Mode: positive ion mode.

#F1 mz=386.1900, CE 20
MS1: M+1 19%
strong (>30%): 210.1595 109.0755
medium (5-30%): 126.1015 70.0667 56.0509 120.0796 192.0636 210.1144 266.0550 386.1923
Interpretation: Mass differences fit C6H8O6 to 210.1595. By mass alone: 126.1015 C6H12N3+, 109.0755 C6H9N2+. No formula scored well. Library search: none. Elutes at 5.4 min.

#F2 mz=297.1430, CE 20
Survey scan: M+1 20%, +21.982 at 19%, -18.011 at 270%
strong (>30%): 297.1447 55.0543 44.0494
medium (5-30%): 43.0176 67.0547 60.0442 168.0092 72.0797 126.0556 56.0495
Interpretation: Ion formula probably C14H21N2O5+. This ion alone may not settle the call. Confidence 0.81. Elutes at 5.4 min.
Peak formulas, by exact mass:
  297.1447 C14H21N2O5+ precursor
  72.0797 C4H10N+
  67.0547 C5H7+
  60.0442 C2H6NO+
  56.0495 C3H6N+
  55.0543 C4H7+
  44.0494 C2H6N+
  43.0176 C2H3O+

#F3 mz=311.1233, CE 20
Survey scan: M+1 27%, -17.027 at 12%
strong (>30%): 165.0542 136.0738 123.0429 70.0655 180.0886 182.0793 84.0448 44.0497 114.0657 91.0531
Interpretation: Ion formula probably C14H19N2O6+. This spectrum alone may not be enough to confirm it. Confidence 0.72. Elutes at 5.4 min.
Structure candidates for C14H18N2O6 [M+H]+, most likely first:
  tyrosylglutamic acid, NC(Cc1ccc(O)cc1)C(=O)NC(CCC(=O)O)C(=O)O (0.25)
  Glutamyltyrosine, NC(CCC(=O)NC(Cc1ccc(O)cc1)C(=O)O)C(=O)O (0.09)
  alpha-Glutamyl-Tyrosine, NC(CCC(=O)O)C(=O)NC(Cc1ccc(O)cc1)C(=O)O (0.04)
  other (0.62)
Peak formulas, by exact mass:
  180.0886 C9H12N2O2+•
  165.0542 C9H9O3+
  123.0429 C7H7O2+
  91.0531 C7H7+
  84.0448 C4H6NO+
  70.0655 C4H8N+
  44.0497 C2H6N+

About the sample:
Sample origin: Homo sapiens
Acquired on: Bruker TIMS tof MS
Preparation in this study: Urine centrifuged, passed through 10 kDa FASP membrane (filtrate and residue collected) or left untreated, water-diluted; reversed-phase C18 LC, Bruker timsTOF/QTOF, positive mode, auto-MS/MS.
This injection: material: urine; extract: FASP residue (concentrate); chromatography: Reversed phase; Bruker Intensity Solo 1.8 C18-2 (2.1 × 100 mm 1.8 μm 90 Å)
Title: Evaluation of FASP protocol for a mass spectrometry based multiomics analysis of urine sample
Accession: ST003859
